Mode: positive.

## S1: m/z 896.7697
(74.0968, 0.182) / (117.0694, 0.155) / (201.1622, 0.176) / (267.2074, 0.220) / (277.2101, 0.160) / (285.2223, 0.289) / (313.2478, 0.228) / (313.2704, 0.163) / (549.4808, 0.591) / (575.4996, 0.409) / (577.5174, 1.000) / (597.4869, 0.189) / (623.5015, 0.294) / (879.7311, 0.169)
The ion is C57H102NO6+. RT = 3811 s

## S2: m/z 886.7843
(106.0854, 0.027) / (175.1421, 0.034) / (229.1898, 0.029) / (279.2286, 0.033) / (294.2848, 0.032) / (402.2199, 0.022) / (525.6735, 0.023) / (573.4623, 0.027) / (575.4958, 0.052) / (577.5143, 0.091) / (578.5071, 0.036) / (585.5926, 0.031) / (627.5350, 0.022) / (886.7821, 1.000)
Ion formula probably C56H104NO6+. RT = 3811 s

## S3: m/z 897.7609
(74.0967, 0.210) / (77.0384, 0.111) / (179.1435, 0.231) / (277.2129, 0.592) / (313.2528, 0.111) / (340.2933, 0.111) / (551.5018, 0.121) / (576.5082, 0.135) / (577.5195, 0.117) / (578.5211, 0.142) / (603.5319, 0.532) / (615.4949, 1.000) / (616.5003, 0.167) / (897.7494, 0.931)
Low-mass fragments fit 77.0384 C6H5+, 74.0967 C4H12N+. No confident formula. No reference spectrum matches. RT = 3831 s

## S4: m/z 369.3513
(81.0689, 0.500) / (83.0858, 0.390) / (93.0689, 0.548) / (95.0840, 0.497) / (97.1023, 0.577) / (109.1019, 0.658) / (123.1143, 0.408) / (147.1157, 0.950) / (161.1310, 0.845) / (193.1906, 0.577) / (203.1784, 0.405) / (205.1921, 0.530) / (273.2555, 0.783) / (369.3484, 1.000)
Low-mass fragments fit 147.1157 C11H15+, 93.0689 C7H9+, 83.0858 C6H11+, 81.0689 C6H9+. No confident formula. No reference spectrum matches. RT = 3809 s

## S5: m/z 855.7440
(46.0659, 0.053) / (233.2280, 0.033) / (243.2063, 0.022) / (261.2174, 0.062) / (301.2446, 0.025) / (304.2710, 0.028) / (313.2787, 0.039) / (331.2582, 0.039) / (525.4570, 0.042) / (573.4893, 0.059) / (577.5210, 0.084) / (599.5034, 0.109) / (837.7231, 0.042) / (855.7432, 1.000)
C55H99O6+; most likely C55H98O6 as [M+H]+. No structure assigned. RT = 3806 s

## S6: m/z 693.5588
(59.0487, 0.011) (C3H7O+) / (69.0699, 0.009) (C5H9+) / (73.0262, 0.009) / (119.0825, 0.005) / (325.2130, 0.107) (C20H30NaO2+) / (326.2119, 0.026) / (369.3490, 0.037) / (440.2838, 0.005) / (693.5571, 1.000) (C47H74NaO2+ (precursor))
Likely the lipid CE 20:5 (C47H74O2, [M+Na]+). Estimated probability 0.71. RT = 3752 s

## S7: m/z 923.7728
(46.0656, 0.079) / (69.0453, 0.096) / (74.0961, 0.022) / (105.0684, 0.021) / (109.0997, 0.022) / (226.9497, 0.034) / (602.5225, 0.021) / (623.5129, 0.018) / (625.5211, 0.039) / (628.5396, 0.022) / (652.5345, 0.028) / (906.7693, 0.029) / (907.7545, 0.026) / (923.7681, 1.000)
Low-mass fragments fit 74.0961 C4H12N+, 69.0453 C3H5N2+, 46.0656 C2H8N+. No confident formula. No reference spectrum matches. RT = 3788 s

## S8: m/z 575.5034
(57.0711, 0.048) / (69.0693, 0.042) (C5H9+) / (81.0701, 0.100) (C6H9+) / (83.0846, 0.042) (C6H11+) / (93.0692, 0.036) (C7H9+) / (95.0862, 0.137) (C7H11+) / (109.1009, 0.079) (C8H13+) / (121.0996, 0.048) / (125.0926, 0.038) / (239.2351, 0.057) / (245.2268, 0.046) (C18H29+) / (263.2372, 0.109) (C18H31O+) / (294.1052, 0.036) / (575.5005, 1.000) (C37H67O4+ (precursor))
Ion formula probably C37H67O4+. RT = 3800 s

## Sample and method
Organism or sample type: Homo sapiens
Instrument: 6545 Q-TOF LC/MS
Data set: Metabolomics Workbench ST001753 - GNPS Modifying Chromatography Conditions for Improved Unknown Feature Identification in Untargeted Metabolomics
Tags: GNPS
MassIVE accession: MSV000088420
